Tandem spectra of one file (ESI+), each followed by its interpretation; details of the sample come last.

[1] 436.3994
- up to 8%: 69.0705 83.0861 [C6H11+] 107.0708 [C4H11O3+] 177.1116 195.1228 [C8H19O5+] 251.1838
- 8 to 33%: 55.0549 [C4H7+] 73.0654 [C4H9O+] 85.1017 [C6H13+] 101.0964 [C6H13O+] 133.0860 145.1224 [C8H17O2+]
- over 33%: 57.0706 [C4H9+] 71.0861 [C5H11+] 89.0602
Annotation: Tentatively 1-[2-[2-[2-(2-butoxyethoxy)ethoxy]ethoxy]ethoxy]dodecane, CCCCCCCCCCCCOCCOCCOCCOCCOCCCC or a related isomer (C24H50O5, [M+NH4]+). (p = 0.66). tR 384 s.
Possible structures for C24H50O5 [M+NH4]+ (probability): 1-[2-[2-[2-(2-butoxyethoxy)ethoxy]ethoxy]ethoxy]dodecane, CCCCCCCCCCCCOCCOCCOCCOCCOCCCC 0.66; not listed 0.34

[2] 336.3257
- 8 to 33%: 71.0862 [C5H11+] 79.0546 [C6H7+] 85.1018 [C6H13+] 91.0550 [C7H7+] 93.0703 [C7H9+] 97.0652 [C6H9O+] 100.0761 [C5H10NO+] 105.0697 [C8H9+] 107.0858 [C8H11+] 111.0804 [C7H11O+] 111.1171 [C8H15+] 114.0915 [C6H12NO+] 119.0855 [C9H11+] 121.1013 [C9H13+] 123.1172 [C9H15+] 125.0964 [C8H13O+] 128.1075 [C7H14NO+] 133.1010 [C10H13+] 135.1164 [C10H15+] 137.1326 [C10H17+ (loss of C12H25NO)] 147.1168 [C11H15+ (loss of C11H27NO)] 149.1324 [C11H17+ (loss of C11H25NO)] 161.1326 [C12H17+ (loss of C10H25NO)] 301.2890 [C22H37+ (loss of H2O + NH3)] 303.3305 336.3265 [C22H42NO+ (precursor)]
- over 33%: 55.0549 [C4H7+] 57.0705 [C4H9+] 67.0548 [C5H7+] 69.0705 [C5H9+] 81.0704 [C6H9+] 83.0860 [C6H11+] 95.0860 [C7H11+] 97.1017 [C7H13+] 109.1015 [C8H13+] 319.2996 [C22H39O+ (loss of NH3)]
Annotation: Tentatively the lipid FA 22:2 amide (C22H41NO, [M+H]+). (p = 0.61). tR 382 s.

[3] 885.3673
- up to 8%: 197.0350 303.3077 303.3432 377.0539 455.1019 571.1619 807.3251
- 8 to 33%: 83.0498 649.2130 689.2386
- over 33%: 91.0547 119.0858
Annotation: By mass alone: 119.0858 C9H11+, 91.0547 C7H7+, 83.0498 C5H7O+. tR 386 s.

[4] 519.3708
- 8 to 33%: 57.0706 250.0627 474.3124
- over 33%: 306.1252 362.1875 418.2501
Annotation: Ranked ion formulas (unconfirmed): C30H52N2O3P+ (89% of fragment height). By mass alone: 57.0706 C4H9+. tR 376 s.

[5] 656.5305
- up to 8%: 69.0706 83.0862 [C6H11+] 87.0446 [C4H7O2+] 97.1015 99.1171 [C7H15+] 177.1121 189.1489
- 8 to 33%: 55.0549 [C4H7+] 73.0654 [C4H9O+] 85.1018 [C6H13+] 101.0965 [C6H13O+] 117.0912 [C6H13O2+] 133.0861 145.1225 [C8H17O2+]
- over 33%: 57.0706 [C4H9+] 71.0862 [C5H11+] 89.0602
Annotation: [M+NH4]+ of C34H70O10; probably CCCCCCCCCCCCCCCCOCCOCCOCCOCCOCCOCCOCCOCCOCCO or a near isomer. Class: Organooxygen compounds. (p = 0.70). tR 379 s.
Possible structures for C34H70O10 [M+NH4]+ (probability): CCCCCCCCCCCCCCCCOCCOCCOCCOCCOCCOCCOCCOCCOCCO 0.70; not listed 0.30

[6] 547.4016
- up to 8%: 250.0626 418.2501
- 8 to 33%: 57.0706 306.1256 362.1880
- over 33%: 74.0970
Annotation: By mass alone: 74.0970 C4H12N+, 57.0706 C4H9+. tR 375 s.

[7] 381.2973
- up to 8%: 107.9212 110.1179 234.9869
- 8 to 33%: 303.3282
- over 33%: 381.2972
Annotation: Ion formula C21H42NaO4+; adduct and structure open. Another ion of the same compound would help confirm this. tR 380 s.

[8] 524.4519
- up to 8%: 69.0706 [C5H9+] 83.0861 [C6H11+] 97.1014 99.1170 107.0706 117.0911 [C6H13O2+] 177.1116
- 8 to 33%: 55.0549 [C4H7+] 73.0653 [C4H9O+] 85.1017 [C6H13+] 101.0964 [C6H13O+] 133.0860 145.1225 [C8H17O2+] 217.8405
- over 33%: 57.0705 [C4H9+] 71.0861 [C5H11+] 89.0602
Annotation: Tentatively CCCCCCCCCCCCCCCCOCCOCCOCCOCCOCCOCCO or a related isomer (C28H58O7, [M+NH4]+). Class: Organooxygen compounds. (p = 0.65). tR 381 s.
Possible structures for C28H58O7 [M+NH4]+ (probability): CCCCCCCCCCCCCCCCOCCOCCOCCOCCOCCOCCO 0.65; not listed 0.35

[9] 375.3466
- up to 8%: 69.0703 83.0861 [C6H11+] 107.0707 [C4H11O3+] 133.0860 145.1225 219.1565
- 8 to 33%: 55.0549 [C4H7+] 73.0654 [C4H9O+] 85.1017 [C6H13+] 101.0965 [C6H13O+] 151.0963 [C6H15O4+]
- over 33%: 57.0706 [C4H9+] 71.0861 [C5H11+] 89.0602
Annotation: Tentatively 1-[2-[2-(2-butoxyethoxy)ethoxy]ethoxy]dodecane, CCCCCCCCCCCCOCCOCCOCCOCCCC or a related isomer (C22H46O4, [M+H]+). Class: Organooxygen compounds. (p = 0.63). tR 388 s.
Possible structures for C22H46O4 [M+H]+ (probability): 1-[2-[2-(2-butoxyethoxy)ethoxy]ethoxy]dodecane, CCCCCCCCCCCCOCCOCCOCCOCCCC 0.63; 2-[2-(2-hexadecoxyethoxy)ethoxy]ethanol, CCCCCCCCCCCCCCCCOCCOCCOCCO 0.09; not listed 0.28

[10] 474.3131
- 8 to 33%: 57.0706 [C4H9+] 418.2506 [C24H37NO3P+ (loss of C4H8)]
- over 33%: 250.0628 [C12H13NO3P+] 306.1253 [C16H21NO3P+ (loss of C12H24)] 362.1878 [C20H29NO3P+ (loss of C8H16)]
Annotation: Best ion formula, uncertain: C28H45NO3P+. Class: Benzene and substituted derivatives. (p = 0.72). tR 377 s.
Possible structures for C28H44NO3P [M+H]+ (probability): CC(C)(C)c1ccc(OP(N)(=O)Oc2ccc(C(C)(C)C)cc2C(C)(C)C)c(C(C)(C)C)c1 (in silico) 0.18; not listed 0.82

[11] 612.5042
- up to 8%: 69.0704 83.0860 [C6H11+] 87.0445 [C4H7O2+] 97.1014 99.1172 [C7H15+] 107.0707 177.1120
- 8 to 33%: 55.0549 [C4H7+] 73.0654 [C4H9O+] 85.1017 [C6H13+] 101.0964 [C6H13O+] 117.0913 [C6H13O2+] 133.0860 145.1224 [C8H17O2+]
- over 33%: 57.0706 [C4H9+] 71.0861 [C5H11+] 89.0602
Annotation: Tentatively CCCCCCCCCCCCOCCOCCOCCOCCOCCOCCOCCOCCOCCCC or a related isomer (C32H66O9, [M+NH4]+). Class: Organooxygen compounds. (p = 0.66). tR 380 s.
Possible structures for C32H66O9 [M+NH4]+ (probability): CCCCCCCCCCCCOCCOCCOCCOCCOCCOCCOCCOCCOCCCC 0.66; CCCCCCCCCCCCCCCCOCCOCCOCCOCCOCCOCCOCCOCCO 0.04; not listed 0.30

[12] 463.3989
- up to 8%: 69.0703 [C5H9+] 83.0861 [C6H11+] 107.0701 117.0909 145.1222 [C8H17O2+] 177.1117
- 8 to 33%: 55.0549 [C4H7+] 73.0654 [C4H9O+] 85.1017 [C6H13+] 101.0965 [C6H13O+] 133.0859
- over 33%: 57.0706 [C4H9+] 71.0861 [C5H11+] 89.0602
Annotation: Tentatively CCCCCCCCCCCCOCCOCCOCCOCCOCCOCCCC or a related isomer (C26H54O6, [M+H]+). Class: Organooxygen compounds. (p = 0.56). tR 384 s.
Possible structures for C26H54O6 [M+H]+ (probability): CCCCCCCCCCCCOCCOCCOCCOCCOCCOCCCC 0.56; 2-[2-[2-[2-(2-hexadecoxyethoxy)ethoxy]ethoxy]ethoxy]ethanol, CCCCCCCCCCCCCCCCOCCOCCOCCOCCOCCO 0.15; CCCCCCCCCCOCCOCCOCCOCCOCCOCCCCCC 0.04; not listed 0.25

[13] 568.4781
- up to 8%: 69.0705 83.0861 [C6H11+] 87.0446 97.1015 99.1172 177.1123 189.1485
- 8 to 33%: 55.0549 [C4H7+] 73.0654 [C4H9O+] 85.1017 [C6H13+] 101.0964 [C6H13O+] 117.0912 [C6H13O2+] 133.0860 145.1223 [C8H17O2+]
- over 33%: 57.0706 [C4H9+] 71.0861 [C5H11+] 89.0602
Annotation: Tentatively CCCCCCCCCCCCOCCOCCOCCOCCOCCOCCOCCOCCCC or a related isomer (C30H62O8, [M+NH4]+). Class: Organooxygen compounds. (p = 0.61). tR 380 s.
Possible structures for C30H62O8 [M+NH4]+ (probability): CCCCCCCCCCCCOCCOCCOCCOCCOCCOCCOCCOCCCC 0.61; not listed 0.39

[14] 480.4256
- up to 8%: 69.0705 83.0860 [C6H11+] 99.1172 107.0707 117.0914 [C6H13O2+] 177.1122 189.1488
- 8 to 33%: 55.0550 [C4H7+] 73.0654 [C4H9O+] 85.1017 [C6H13+] 101.0965 [C6H13O+] 133.0860 145.1223 [C8H17O2+]
- over 33%: 57.0706 [C4H9+] 71.0861 [C5H11+] 89.0602
Annotation: Tentatively CCCCCCCCCCCCOCCOCCOCCOCCOCCOCCCC or a related isomer (C26H54O6, [M+NH4]+). Class: Organooxygen compounds. (p = 0.69). tR 384 s.
Possible structures for C26H54O6 [M+NH4]+ (probability): CCCCCCCCCCCCOCCOCCOCCOCCOCCOCCCC 0.69; not listed 0.31

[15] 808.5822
- up to 8%: 57.0707 67.0549 [C5H7+] 69.0706 [C5H9+] 71.0736 81.0705 [C6H9+] 83.0862 [C6H11+] 97.1015 109.1016 [C8H13+] 121.1011 135.1171 [C10H15+] 219.8421 219.8681 265.2525 467.2509 749.5075 808.5784 [C44H84NNaO8P+ (precursor)]
- 8 to 33%: 95.0859 [C7H11+] 603.5345
- over 33%: 86.0969 [C5H12N+] 146.9818 [C2H5NaO4P+] 625.5168
Annotation: Best ion formula, uncertain: C44H84NNaO8P+. (p = 0.77). tR 381 s.

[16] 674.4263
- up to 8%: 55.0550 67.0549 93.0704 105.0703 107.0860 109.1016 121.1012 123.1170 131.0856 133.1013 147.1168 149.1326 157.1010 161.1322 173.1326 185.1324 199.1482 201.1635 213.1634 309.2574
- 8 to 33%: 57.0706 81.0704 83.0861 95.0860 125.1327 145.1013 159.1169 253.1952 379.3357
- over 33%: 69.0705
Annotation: Ranked ion formulas (unconfirmed): C38H60NO9+ (94% of fragment height). If right, neutral C38H59NO9, [M+H]+. Under C38H60NO9+: main product ions: 379.3357 C28H43+, 309.2574 C23H33+, 253.1952 C19H25+, 199.1482 C15H19+, 159.1169 C12H15+, 147.1168 C11H15+, 145.1013 C11H13+, 133.1013 C10H13+, 131.0856 C10H11+, 125.1327 C9H17+, 123.1170 C9H15+, 109.1016 C8H13+, 107.0860 C8H11+, 95.0860 C7H11+, 83.0861 C6H11+, 81.0704 C6H9+, 69.0705 C5H9+, 57.0706 C4H9+, 55.0550 C4H7+. tR 373 s.

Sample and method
Listed for the study as a whole: Botrytis cinerea, Bacillus subtilis
Mass spectrometer: Q Exactive HF
Sample: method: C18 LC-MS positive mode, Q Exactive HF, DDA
Project: Botrytis-Bacillus - Interaction
